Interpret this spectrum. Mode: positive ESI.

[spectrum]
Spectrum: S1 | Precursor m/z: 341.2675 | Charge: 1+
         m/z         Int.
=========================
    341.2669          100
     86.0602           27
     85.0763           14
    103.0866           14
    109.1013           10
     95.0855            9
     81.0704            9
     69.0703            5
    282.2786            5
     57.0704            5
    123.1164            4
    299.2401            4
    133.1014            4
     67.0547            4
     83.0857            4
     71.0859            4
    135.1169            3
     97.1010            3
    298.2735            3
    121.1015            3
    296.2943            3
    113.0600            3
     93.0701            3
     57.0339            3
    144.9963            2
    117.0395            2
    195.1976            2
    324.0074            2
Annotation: Best ion formula, uncertain: C20H37O4+. This scan alone may not settle the call. Estimated probability 0.90. Eluted at 5.5 min.
Annotated peaks: 57.0339: C3H5O+; 57.0704: C4H9+; 67.0547: C5H7+; 69.0703: C5H9+; 71.0859: C5H11+; 81.0704: C6H9+; 83.0857: C6H11+; 93.0701: C7H9+; 95.0855: C7H11+; 97.1010: C7H13+; 109.1013: C8H13+; 113.0600: C6H9O2+; 121.1015: C9H13+; 123.1164: C9H15+; 133.1014: C10H13+; 135.1169: C10H15+; 341.2669: C20H37O4+ precursor

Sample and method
Organism or sample type: Homo sapiens
MS platform: Q Exactive
Run type: standard
Method: C18 positive ESI, Q Exactive
Material: standard mix of compounds
Project: Amerindians UrbanizationGradient
